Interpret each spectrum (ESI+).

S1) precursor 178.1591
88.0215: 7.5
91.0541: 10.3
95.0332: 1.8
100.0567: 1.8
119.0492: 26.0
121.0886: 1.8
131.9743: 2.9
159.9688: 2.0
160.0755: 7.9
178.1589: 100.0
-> Ion formula probably C12H20N+. Elutes at 1.4 min.

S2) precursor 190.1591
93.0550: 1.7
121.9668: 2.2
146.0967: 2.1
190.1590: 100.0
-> Ion formula probably C13H20N+. Elutes at 1.4 min.

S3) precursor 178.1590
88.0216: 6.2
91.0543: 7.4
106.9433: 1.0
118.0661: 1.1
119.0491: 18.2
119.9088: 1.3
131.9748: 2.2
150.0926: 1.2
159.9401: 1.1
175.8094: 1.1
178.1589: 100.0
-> Low-mass fragments fit 91.0543 C7H7+. Formula: undetermined. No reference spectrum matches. Elutes at 1.5 min.

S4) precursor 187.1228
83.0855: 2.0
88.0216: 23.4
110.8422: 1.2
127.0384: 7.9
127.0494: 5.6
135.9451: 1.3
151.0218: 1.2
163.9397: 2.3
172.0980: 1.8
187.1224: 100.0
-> Low-mass fragments fit 83.0855 C6H11+. Formula: undetermined. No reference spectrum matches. Elutes at 1.6 min.

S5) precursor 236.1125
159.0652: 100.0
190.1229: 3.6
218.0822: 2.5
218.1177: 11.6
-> [M+NH4]+ of C9H14O6; probably triacetin, CC(=O)OCC(COC(C)=O)OC(C)=O or a near isomer. (p = 0.76). Elutes at 1.7 min.
Fragment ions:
  159.0652 = C7H11O4+
Ranked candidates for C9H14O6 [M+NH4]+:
  triacetin, CC(=O)OCC(COC(C)=O)OC(C)=O (0.41)
  1,1-diacetyloxypropan-2-yl acetate, CC(=O)OC(C)C(OC(C)=O)OC(C)=O (0.04)
  none of these (0.55)

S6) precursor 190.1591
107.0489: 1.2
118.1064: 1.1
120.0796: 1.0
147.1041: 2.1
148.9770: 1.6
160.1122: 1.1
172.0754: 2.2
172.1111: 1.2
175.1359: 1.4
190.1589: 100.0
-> The ion is C13H20N+. A better scan would help confirm this. Elutes at 1.7 min.

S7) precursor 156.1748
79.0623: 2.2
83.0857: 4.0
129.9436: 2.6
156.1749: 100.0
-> The ion is C10H22N+. Elutes at 1.7 min.

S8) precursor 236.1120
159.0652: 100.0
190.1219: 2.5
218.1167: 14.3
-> [M+NH4]+ of C9H14O6; probably triacetin, CC(=O)OCC(COC(C)=O)OC(C)=O or a near isomer. (p = 0.76). Elutes at 1.8 min.
Fragment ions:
  159.0652 = C7H11O4+
Ranked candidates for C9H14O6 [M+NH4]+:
  triacetin, CC(=O)OCC(COC(C)=O)OC(C)=O (0.41)
  1,1-diacetyloxypropan-2-yl acetate, CC(=O)OC(C)C(OC(C)=O)OC(C)=O (0.04)
  none of these (0.55)

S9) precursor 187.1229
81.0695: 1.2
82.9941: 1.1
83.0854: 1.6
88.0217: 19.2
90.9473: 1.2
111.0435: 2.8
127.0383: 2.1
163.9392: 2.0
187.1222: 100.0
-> Low-mass fragments fit 83.0854 C6H11+, 81.0695 C6H9+. Formula: undetermined. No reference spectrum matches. Elutes at 1.9 min.

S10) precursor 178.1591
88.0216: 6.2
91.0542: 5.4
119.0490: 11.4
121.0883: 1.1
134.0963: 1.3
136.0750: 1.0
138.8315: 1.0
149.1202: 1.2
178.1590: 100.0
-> Ion formula probably C12H20N+. Elutes at 1.9 min.

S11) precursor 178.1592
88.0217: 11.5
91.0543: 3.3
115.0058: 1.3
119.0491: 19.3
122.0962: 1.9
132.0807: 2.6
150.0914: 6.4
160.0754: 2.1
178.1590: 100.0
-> Ion formula probably C12H20N+. Elutes at 2.5 min.

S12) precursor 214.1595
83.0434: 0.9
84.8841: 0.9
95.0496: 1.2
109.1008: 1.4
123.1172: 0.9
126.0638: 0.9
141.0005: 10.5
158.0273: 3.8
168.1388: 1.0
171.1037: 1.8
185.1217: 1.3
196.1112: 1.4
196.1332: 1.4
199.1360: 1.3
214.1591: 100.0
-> Low-mass fragments fit 109.1008 C8H13+. Formula: undetermined. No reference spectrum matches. Elutes at 2.6 min.

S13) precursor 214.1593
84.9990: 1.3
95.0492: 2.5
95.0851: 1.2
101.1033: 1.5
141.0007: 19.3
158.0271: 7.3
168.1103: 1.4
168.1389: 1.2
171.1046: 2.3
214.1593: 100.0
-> Low-mass fragments fit 95.0851 C7H11+. Formula: undetermined. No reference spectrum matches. Elutes at 2.8 min.

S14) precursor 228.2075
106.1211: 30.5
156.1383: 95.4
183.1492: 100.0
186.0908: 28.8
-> Ion formula probably C12H26N3O+. A better scan would help confirm this. (p = 0.84). Elutes at 2.9 min.
Fragment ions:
  156.1383 = C9H18NO+
  183.1492 = C10H19N2O+

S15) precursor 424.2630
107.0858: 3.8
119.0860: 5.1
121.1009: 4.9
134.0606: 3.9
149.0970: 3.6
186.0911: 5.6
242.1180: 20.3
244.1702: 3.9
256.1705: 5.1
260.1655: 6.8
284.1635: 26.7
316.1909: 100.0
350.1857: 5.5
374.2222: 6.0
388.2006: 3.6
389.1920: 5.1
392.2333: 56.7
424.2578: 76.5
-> C25H34N3O3+; most likely C25H33N3O3 as [M+H]+. No structure assigned. (p = 0.84). Elutes at 4.0 min.
Fragment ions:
  119.0860 = C9H11+
  121.1009 = C9H13+
  186.0911 = C12H12NO+
  242.1180 = C15H16NO2+
  256.1705 = C17H22NO+
  260.1655 = C16H22NO2+
  284.1635 = C18H22NO2+
  316.1909 = C19H26NO3+
  350.1857 = C21H24N3O2+
  374.2222 = C24H28N3O+
  392.2333 = C24H30N3O2+
  424.2578 = C25H34N3O3+ (precursor)

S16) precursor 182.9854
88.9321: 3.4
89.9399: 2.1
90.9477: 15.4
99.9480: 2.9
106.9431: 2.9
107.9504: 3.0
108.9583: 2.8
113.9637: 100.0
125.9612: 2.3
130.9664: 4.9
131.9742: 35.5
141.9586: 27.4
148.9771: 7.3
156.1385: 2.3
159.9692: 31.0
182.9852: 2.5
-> Likely inorganic or metal-containing ion. (p = 0.80). Elutes at 4.5 min.

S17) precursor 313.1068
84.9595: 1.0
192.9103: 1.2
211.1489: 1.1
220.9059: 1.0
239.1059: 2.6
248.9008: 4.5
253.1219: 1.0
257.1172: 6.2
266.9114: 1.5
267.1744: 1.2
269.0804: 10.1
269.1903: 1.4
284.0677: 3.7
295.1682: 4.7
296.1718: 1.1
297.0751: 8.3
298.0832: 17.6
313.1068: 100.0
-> C18H17O5+; most likely C18H16O5 as [M+H]+. No structure assigned. (p = 0.82). Elutes at 4.6 min.
Fragment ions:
  239.1059 = C16H15O2+
  257.1172 = C16H17O3+
  269.0804 = C16H13O4+
  284.0677 = C16H12O5+•
  297.0751 = C17H13O5+
  298.0832 = C17H14O5+•
  313.1068 = C18H17O5+ (precursor)
Ranked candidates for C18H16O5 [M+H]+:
  2-(3,4-dimethoxyphenyl)-5-hydroxy-7-methylchromen-4-one, COc1ccc(-c2cc(=O)c3c(O)cc(C)cc3o2)cc1OC (0.07)
  COc1cc(-c2cc(=O)c3ccccc3o2)cc(OC)c1OC (0.05)
  2-(3,4-dimethoxyphenyl)-7-hydroxy-5-methylchromen-4-one, COc1ccc(-c2cc(=O)c3c(C)cc(O)cc3o2)cc1OC (0.04)
  none of these (0.84)

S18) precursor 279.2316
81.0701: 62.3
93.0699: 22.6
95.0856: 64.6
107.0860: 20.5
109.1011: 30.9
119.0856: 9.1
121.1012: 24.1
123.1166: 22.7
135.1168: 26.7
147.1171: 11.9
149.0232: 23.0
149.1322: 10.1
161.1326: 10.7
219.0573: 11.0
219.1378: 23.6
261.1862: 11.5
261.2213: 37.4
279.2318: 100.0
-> Probably FA 18:3, C18H30O2, as [M+H]+. (p = 0.79). Elutes at 4.7 min.
Fragment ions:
  81.0701 = C6H9+
  93.0699 = C7H9+
  95.0856 = C7H11+
  107.0860 = C8H11+
  109.1011 = C8H13+
  119.0856 = C9H11+
  121.1012 = C9H13+
  123.1166 = C9H15+
  135.1168 = C10H15+
  147.1171 = C11H15+
  149.1322 = C11H17+
  161.1326 = C12H17+
  261.2213 = C18H29O+
  279.2318 = C18H31O2+ (precursor)

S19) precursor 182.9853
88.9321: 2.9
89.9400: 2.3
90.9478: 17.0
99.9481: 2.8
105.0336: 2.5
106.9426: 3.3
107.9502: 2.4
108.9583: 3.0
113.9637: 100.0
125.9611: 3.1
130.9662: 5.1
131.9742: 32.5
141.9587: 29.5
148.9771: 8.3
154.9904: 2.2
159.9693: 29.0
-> Likely inorganic or metal-containing ion. (p = 0.80). Elutes at 4.7 min.

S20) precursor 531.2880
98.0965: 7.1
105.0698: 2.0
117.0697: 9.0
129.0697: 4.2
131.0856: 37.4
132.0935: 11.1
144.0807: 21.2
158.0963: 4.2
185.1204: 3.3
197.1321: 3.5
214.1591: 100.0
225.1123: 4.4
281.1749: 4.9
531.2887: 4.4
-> Low-mass fragments fit 144.0807 C10H10N+, 131.0856 C10H11+, 117.0697 C9H9+, 98.0965 C6H12N+. Formula: undetermined. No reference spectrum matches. Elutes at 4.7 min.

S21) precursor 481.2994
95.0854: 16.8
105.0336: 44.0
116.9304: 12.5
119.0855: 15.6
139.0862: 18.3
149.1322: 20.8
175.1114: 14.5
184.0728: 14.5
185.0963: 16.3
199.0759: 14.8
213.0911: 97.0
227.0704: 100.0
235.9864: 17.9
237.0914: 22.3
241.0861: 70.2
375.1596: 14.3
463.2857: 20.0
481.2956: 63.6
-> Low-mass fragments fit 149.1322 C11H17+, 119.0855 C9H11+, 95.0854 C7H11+. Formula: undetermined. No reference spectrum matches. Elutes at 4.7 min.

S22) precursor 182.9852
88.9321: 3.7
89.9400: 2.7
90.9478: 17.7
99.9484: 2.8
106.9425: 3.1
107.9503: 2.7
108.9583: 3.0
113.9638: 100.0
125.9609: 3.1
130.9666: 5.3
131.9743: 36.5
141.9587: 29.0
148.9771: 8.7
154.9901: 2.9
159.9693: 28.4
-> Likely inorganic or metal-containing ion. (p = 0.80). Elutes at 4.8 min.

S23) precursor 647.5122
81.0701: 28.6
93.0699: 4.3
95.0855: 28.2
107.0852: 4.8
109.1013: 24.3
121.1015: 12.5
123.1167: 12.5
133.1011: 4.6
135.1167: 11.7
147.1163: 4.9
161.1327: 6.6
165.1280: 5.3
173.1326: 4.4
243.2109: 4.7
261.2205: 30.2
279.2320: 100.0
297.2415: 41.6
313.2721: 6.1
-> Low-mass fragments fit 165.1280 C11H17O+, 161.1327 C12H17+, 135.1167 C10H15+, 123.1167 C9H15+, 121.1015 C9H13+, 109.1013 C8H13+, 95.0855 C7H11+, 81.0701 C6H9+. Tentative formulas, best first: C36H71O9+ (score 0.31, explains 100%); C35H72N2O6P+ (score 0.13, explains 100%). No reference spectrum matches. Elutes at 4.9 min.

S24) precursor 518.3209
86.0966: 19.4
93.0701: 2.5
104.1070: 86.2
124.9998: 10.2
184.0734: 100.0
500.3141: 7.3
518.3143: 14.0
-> C26H49NO7P+; most likely C26H48NO7P as [M+H]+. No structure assigned. Class: Glycerophospholipids. (p = 0.90). Elutes at 4.9 min.
Fragment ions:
  86.0966 = C5H12N+
  104.1070 = C5H14NO+
  124.9998 = C2H6O4P+
  184.0734 = C5H15NO4P+
  500.3141 = C26H47NO6P+

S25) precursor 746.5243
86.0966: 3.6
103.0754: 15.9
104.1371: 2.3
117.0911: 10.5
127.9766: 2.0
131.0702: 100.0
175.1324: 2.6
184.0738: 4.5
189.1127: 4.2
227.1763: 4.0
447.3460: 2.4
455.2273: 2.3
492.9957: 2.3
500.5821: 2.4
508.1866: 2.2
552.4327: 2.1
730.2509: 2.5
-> C36H76NO14+; most likely C36H72O14 as [M+NH4]+. No structure assigned. (p = 0.73). Elutes at 4.9 min.
Fragment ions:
  103.0754 = C5H11O2+
  117.0911 = C6H13O2+
  131.0702 = C6H11O3+
  189.1127 = C9H17O4+
Ranked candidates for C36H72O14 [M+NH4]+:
  CC(O)COC(C)COC(C)COC(C)COC(C)COC(C)COC(C)COC(C)COC(C)COC(C)COC(C)COC(C)C(=O)O (in silico) (0.10)
  CC(O)COC(C)COC(C)COC(C)COC(C)COC(C)COC(C)COC(C)COC(C)COC(C)COC(C)COCCC(=O)O (0.05)
  none of these (0.85)

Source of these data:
Listed for the study as a whole: Pseudomonas, Bacillus, Melon
Acquired on: Q Exactive
Treatment: uninoculated control
Material: soil
Project: bacterized plants
